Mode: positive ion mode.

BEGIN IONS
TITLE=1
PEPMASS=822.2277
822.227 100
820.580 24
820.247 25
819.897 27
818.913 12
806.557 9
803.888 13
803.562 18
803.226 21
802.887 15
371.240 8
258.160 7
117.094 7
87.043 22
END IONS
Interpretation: By mass alone: 87.043 C4H7O2+. Elutes at 642 s.

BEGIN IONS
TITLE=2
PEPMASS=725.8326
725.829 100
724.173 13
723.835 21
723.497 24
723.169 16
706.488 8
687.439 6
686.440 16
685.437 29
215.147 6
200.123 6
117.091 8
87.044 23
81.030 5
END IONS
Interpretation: By mass alone: 117.091 C6H13O2+, 87.044 C4H7O2+. Elutes at 645 s.

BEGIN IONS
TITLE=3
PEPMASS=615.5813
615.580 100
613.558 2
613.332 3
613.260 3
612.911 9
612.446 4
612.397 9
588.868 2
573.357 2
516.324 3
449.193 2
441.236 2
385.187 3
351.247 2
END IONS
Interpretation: Ion formula probably C38H76N2NaO2+. Another ion of the same compound would help confirm this. Elutes at 648 s.

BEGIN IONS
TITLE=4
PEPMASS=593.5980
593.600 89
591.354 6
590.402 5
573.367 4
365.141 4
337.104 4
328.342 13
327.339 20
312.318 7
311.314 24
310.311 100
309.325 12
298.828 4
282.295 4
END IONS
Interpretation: Ion formula probably C38H77N2O2+. This scan alone may not settle the call. Elutes at 652 s.

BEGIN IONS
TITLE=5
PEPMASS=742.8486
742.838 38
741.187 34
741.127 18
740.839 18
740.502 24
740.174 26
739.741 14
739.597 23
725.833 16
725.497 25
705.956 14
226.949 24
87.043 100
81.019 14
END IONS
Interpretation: By mass alone: 87.043 C4H7O2+. Elutes at 657 s.

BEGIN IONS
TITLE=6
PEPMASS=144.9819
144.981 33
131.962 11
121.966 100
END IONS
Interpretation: Reads as inorganic or metal-containing ion. (p = 0.80). Elutes at 659 s.

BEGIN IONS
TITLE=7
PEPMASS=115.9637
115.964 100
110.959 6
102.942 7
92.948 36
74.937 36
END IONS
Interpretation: Reads as inorganic or metal-containing ion. (p = 0.80). Elutes at 663 s.

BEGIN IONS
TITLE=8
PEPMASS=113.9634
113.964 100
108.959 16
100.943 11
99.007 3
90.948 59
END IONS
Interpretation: Reads as inorganic or metal-containing ion. (p = 0.80). Elutes at 665 s.

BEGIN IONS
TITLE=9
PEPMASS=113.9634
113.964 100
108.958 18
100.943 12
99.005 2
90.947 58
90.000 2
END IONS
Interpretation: Reads as inorganic or metal-containing ion. (p = 0.80). Elutes at 666 s.

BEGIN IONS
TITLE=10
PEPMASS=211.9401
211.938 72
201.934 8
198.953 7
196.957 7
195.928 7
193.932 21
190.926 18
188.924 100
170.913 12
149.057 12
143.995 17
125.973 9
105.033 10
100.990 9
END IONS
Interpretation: Reads as inorganic or metal-containing ion. (p = 0.65). Elutes at 667 s.

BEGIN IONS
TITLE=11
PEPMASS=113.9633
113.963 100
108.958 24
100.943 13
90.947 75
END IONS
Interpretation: Reads as inorganic or metal-containing ion. (p = 0.80). Elutes at 667 s.

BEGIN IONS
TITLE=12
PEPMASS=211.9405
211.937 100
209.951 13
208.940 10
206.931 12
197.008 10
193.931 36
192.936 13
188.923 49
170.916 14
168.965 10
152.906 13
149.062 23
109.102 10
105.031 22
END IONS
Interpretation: Reads as inorganic or metal-containing ion. (p = 0.65). Elutes at 667 s.

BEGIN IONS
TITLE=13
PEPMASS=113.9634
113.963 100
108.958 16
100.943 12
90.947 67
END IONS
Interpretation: Reads as inorganic or metal-containing ion. (p = 0.80). Elutes at 668 s.

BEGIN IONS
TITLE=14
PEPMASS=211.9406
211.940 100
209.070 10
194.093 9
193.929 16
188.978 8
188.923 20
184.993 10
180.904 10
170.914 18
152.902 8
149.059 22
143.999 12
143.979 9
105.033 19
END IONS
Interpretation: Reads as inorganic or metal-containing ion. (p = 0.65). Elutes at 668 s.

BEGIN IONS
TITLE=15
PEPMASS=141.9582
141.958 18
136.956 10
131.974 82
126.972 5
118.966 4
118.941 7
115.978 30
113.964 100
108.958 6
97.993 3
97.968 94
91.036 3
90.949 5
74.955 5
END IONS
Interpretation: Reads as inorganic or metal-containing ion. (p = 0.80). Elutes at 670 s.

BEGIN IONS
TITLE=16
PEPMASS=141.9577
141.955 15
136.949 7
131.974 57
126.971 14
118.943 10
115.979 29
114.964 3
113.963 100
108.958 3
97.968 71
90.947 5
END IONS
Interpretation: Reads as inorganic or metal-containing ion. (p = 0.80). Elutes at 671 s.

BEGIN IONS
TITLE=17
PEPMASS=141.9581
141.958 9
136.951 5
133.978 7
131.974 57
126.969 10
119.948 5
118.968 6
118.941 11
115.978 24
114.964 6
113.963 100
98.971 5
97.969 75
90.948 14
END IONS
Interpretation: Reads as inorganic or metal-containing ion. (p = 0.80). Elutes at 672 s.

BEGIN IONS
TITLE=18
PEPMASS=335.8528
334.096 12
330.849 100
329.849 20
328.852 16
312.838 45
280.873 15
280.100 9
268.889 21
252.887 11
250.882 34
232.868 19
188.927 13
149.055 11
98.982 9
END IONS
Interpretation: Reads as inorganic or metal-containing ion. (p = 0.65). Elutes at 675 s.

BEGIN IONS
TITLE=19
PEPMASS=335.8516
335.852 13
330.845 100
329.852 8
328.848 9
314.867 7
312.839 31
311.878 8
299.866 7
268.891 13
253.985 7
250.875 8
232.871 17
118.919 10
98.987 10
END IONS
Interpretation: Reads as inorganic or metal-containing ion. (p = 0.65). Elutes at 677 s.

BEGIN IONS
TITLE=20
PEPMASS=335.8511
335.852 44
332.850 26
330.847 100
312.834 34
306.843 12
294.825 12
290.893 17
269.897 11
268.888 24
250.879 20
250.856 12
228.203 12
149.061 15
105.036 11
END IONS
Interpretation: Reads as inorganic or metal-containing ion. (p = 0.65). Elutes at 678 s.

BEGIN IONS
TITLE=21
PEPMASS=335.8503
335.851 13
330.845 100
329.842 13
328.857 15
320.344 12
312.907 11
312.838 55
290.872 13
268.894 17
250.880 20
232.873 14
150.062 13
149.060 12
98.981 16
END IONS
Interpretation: Reads as inorganic or metal-containing ion. (p = 0.65). Elutes at 679 s.

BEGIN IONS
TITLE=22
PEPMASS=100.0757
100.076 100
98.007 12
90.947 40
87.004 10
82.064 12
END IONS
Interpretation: Ion formula probably C5H10NO+. Elutes at 684 s.

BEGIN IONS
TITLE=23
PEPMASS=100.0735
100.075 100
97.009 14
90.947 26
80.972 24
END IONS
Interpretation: Ion formula probably C5H10NO+. Elutes at 691 s.

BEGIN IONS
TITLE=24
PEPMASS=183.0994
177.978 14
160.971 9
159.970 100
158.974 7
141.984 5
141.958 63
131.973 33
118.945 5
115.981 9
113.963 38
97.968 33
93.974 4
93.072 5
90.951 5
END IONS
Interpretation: Reads as inorganic or metal-containing ion. (p = 0.80). Elutes at 694 s.

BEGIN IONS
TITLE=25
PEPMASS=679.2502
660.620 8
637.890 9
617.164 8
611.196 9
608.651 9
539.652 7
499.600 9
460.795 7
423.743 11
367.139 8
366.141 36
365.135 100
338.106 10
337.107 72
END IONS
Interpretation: Formula candidates: C27H43N4O14S+ 0.10. Elutes at 704 s.

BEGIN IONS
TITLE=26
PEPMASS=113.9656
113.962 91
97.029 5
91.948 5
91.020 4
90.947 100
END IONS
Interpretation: Reads as inorganic or metal-containing ion. (p = 0.65). Elutes at 716 s.

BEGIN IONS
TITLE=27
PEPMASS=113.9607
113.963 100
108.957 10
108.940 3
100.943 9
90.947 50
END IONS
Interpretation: Reads as inorganic or metal-containing ion. This scan alone may not settle the call. (p = 0.64). Elutes at 719 s.

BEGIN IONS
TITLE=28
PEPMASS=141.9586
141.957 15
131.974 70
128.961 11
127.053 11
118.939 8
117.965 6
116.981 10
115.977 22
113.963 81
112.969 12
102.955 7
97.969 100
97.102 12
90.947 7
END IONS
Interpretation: Reads as inorganic or metal-containing ion. (p = 0.80). Elutes at 721 s.

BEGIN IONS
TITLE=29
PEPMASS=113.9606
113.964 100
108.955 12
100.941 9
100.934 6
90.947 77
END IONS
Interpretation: Reads as inorganic or metal-containing ion. This scan alone may not settle the call. (p = 0.77). Elutes at 722 s.

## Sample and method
Source: Homo sapiens
Instrument: maXis
Sample metadata: material: feces
Title: Danone fermentation study
